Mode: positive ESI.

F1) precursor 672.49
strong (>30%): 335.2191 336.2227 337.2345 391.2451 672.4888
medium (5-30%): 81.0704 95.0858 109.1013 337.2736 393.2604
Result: Best ion formula, uncertain: C39H68NaO7+. What was isolated is the M+1 isotope of that ion. Retention 511 s.

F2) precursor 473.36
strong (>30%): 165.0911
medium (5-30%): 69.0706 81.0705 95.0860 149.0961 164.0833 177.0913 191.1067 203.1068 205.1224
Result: Low-mass fragments fit 149.0961 C10H13O+, 95.0860 C7H11+, 81.0705 C6H9+. No formula scored well. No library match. Retention 512 s.

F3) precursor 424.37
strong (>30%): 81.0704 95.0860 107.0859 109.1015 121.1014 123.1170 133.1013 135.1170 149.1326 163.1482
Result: Low-mass fragments fit 163.1482 C12H19+, 109.1015 C8H13+, 107.0859 C8H11+, 95.0860 C7H11+, 81.0704 C6H9+. No formula scored well. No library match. Retention 513 s.

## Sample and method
Source: Euphorbiaceae
Mass spectrometer: Q-Exactive Plus
Preparation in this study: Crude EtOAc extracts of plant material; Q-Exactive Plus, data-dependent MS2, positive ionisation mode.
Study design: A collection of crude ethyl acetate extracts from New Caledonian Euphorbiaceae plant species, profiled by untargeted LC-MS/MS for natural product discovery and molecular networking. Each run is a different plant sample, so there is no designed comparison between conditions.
This injection: material: plant crude extract; method: Q-Exactive Plus, ddMS2, positive mode; extract: ethyl acetate; setting: New Caledonia
Title: New Caledonian Euphorbiaceae part1
Accession: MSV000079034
